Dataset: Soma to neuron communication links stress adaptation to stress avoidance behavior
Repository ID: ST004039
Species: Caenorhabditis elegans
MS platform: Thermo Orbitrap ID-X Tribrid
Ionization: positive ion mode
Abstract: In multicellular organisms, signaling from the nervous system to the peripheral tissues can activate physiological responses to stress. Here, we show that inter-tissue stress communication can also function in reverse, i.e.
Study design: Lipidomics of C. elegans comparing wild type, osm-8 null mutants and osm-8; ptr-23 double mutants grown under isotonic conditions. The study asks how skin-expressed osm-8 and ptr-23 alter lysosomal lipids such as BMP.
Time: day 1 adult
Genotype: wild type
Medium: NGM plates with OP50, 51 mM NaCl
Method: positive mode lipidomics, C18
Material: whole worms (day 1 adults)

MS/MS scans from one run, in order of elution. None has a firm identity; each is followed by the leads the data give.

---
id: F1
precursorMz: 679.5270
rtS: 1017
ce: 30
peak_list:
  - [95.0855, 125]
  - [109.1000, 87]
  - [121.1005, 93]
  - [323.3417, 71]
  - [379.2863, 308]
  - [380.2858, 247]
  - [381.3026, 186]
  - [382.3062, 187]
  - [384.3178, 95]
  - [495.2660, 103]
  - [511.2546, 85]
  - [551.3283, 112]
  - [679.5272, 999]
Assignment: Best ion formula, uncertain: C42H72NaO5+. Another ion of the same compound would help confirm this. The spectrum may be mixed.

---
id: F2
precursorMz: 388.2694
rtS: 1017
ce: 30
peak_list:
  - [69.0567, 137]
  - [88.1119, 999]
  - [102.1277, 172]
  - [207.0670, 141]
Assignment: Best ion formula, uncertain: C20H38NO6+. Another ion of the same compound would help confirm this. (p = 0.69) The spectrum may be mixed.
Peaks:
- m/z 88.1119 C5H14N+
- m/z 102.1277 C6H16N+

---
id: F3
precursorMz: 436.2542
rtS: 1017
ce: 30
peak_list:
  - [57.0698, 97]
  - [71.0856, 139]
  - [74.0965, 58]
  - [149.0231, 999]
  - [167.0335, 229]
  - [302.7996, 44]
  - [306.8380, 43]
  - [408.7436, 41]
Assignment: By mass alone: 74.0965 C4H12N+, 71.0856 C5H11+, 57.0698 C4H9+. The spectrum may be mixed.

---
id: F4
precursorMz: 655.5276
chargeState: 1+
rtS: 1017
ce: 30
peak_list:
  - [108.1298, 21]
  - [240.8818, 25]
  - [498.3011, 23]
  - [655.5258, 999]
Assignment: Composition C40H72NaO5+; not identified further. Another ion of the same compound would help confirm this.

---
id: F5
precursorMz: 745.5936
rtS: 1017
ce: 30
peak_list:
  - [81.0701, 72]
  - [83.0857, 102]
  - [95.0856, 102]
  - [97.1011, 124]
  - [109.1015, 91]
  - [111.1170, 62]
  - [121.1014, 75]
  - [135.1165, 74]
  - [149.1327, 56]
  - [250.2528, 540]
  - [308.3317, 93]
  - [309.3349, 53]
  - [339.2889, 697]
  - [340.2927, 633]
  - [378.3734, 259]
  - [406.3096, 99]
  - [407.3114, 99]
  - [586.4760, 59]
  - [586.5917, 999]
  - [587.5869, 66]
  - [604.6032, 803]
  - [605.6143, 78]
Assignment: Best ion formula, uncertain: C42H83NO7P+. The selected precursor is its M+1 isotope peak. (p = 0.84) The spectrum may be mixed.

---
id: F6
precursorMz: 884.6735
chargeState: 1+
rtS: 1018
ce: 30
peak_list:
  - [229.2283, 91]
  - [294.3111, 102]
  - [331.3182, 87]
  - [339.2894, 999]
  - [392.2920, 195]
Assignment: Tentatively the lipid PS O-44:3 (C50H94NO9P, [M+H]+). A better scan would help confirm this. (p = 0.66).
Peaks:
- m/z 339.2894 C21H39O3+
- m/z 392.2920 C20H43NO4P+

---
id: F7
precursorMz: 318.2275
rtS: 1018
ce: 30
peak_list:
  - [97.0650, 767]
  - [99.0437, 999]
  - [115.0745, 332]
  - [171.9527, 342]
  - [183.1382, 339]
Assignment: Best ion formula, uncertain: C16H32NO5+. (p = 0.86) The spectrum may be mixed.
Peaks:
- m/z 97.0650 C6H9O+
- m/z 99.0437 C5H7O2+
- m/z 115.0745 C6H11O2+
- m/z 183.1382 C11H19O2+

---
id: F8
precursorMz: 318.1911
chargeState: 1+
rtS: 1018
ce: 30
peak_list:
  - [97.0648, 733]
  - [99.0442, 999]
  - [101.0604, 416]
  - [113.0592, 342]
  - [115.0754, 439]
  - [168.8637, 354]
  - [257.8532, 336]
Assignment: Best ion formula, uncertain: C15H28NO6+. (p = 0.87).
Peaks:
- m/z 97.0648 C6H9O+
- m/z 99.0442 C5H7O2+
- m/z 101.0604 C5H9O2+
- m/z 113.0592 C6H9O2+
- m/z 115.0754 C6H11O2+

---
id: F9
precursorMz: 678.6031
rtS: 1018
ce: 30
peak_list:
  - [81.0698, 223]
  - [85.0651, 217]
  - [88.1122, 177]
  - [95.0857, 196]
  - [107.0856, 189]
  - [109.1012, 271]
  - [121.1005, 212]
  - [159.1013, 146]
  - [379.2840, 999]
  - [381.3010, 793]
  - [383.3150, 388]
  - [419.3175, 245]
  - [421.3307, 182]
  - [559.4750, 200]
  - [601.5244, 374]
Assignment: Best ion formula, uncertain: C42H80NO5+. The spectrum may be mixed.
Peaks:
- m/z 81.0698 C6H9+
- m/z 85.0651 C5H9O+
- m/z 95.0857 C7H11+
- m/z 107.0856 C8H11+
- m/z 109.1012 C8H13+
- m/z 121.1005 C9H13+
- m/z 159.1013 C8H15O3+
- m/z 379.2840 C23H39O4+
- m/z 383.3150 C23H43O4+
- m/z 421.3307 C26H45O4+

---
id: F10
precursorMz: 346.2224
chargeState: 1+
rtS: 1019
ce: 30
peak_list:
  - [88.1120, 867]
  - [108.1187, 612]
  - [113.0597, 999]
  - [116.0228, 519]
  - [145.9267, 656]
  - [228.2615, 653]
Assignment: Composition C17H32NO6+; not identified further. A better scan would help confirm this. Some main peaks are unassigned, so the spectrum may be mixed.

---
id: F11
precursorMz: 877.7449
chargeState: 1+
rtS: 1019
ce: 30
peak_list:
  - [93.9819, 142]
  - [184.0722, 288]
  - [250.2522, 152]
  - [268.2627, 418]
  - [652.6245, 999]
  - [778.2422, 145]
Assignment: Best ion formula, uncertain: C49H101N2O10+. A better scan would help confirm this.

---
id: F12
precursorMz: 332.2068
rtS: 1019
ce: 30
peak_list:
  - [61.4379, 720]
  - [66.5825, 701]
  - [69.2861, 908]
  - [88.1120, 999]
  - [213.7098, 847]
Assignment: Best ion formula, uncertain: C16H30NO6+. A better scan would help confirm this. Some main peaks are unassigned, so the spectrum may be mixed. The spectrum may be mixed.

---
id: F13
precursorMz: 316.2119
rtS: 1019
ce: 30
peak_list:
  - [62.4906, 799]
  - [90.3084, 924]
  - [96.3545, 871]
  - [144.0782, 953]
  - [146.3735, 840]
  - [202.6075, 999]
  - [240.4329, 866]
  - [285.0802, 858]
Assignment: Best ion formula, uncertain: C16H30NO5+. A better scan would help confirm this. Some main peaks are unassigned, so the spectrum may be mixed. The spectrum may be mixed.

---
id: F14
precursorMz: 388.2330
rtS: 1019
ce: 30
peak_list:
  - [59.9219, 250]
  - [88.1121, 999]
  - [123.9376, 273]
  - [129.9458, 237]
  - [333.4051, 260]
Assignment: By mass alone: 88.1121 C5H14N+. The spectrum may be mixed.

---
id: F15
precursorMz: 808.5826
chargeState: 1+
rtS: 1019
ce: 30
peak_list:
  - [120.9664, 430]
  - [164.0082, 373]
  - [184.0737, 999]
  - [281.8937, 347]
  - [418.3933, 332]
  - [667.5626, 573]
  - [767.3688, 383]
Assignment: Best ion formula, uncertain: C44H84NNaO8P+. A better scan would help confirm this. (p = 0.76).
Peaks:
- m/z 164.0082 C2H8NNaO4P+

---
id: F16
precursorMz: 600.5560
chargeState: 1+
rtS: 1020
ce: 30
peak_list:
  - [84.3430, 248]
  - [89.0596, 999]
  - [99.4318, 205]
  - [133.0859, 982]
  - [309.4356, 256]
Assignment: Best ion formula, uncertain: C36H74NO5+. (p = 0.66)

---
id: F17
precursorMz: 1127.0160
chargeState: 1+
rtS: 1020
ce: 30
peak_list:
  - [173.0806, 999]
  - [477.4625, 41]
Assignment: Best ion formula, uncertain: C68H136NO10+.
Peaks:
- m/z 173.0806 C8H13O4+

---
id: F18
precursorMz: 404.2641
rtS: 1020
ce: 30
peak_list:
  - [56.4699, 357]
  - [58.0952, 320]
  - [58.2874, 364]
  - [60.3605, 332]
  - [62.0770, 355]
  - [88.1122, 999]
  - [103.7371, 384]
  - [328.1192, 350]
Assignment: Best ion formula, uncertain: C20H38NO7+. A better scan would help confirm this. Some main peaks are unassigned, so the spectrum may be mixed.

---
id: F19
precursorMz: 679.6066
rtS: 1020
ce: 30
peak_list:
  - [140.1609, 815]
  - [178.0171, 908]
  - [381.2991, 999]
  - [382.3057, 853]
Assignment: Best ion formula, uncertain: C42H80NO5+. The selected precursor is its M+1 isotope peak. The spectrum may be mixed.

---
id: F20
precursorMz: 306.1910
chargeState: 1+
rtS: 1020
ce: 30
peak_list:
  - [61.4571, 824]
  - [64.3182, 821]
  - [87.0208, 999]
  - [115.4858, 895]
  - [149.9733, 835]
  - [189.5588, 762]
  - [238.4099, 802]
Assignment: Best ion formula, uncertain: C14H28NO6+. Another ion of the same compound would help confirm this. Some main peaks are unassigned, so the spectrum may be mixed.

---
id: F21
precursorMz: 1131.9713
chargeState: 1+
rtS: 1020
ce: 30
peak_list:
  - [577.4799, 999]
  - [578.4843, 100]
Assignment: Composition C68H132NaO10+; not identified further. Another ion of the same compound would help confirm this. Some main peaks are unassigned, so the spectrum may be mixed.

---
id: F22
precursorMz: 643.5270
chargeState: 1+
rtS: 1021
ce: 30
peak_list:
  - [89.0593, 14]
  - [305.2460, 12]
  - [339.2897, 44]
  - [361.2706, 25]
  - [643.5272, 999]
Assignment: Composition C39H72NaO5+; not identified further. (p = 0.99).
Peaks:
- m/z 305.2460 C20H33O2+
- m/z 361.2706 C21H38NaO3+
- m/z 643.5272 C39H72NaO5+ (precursor)
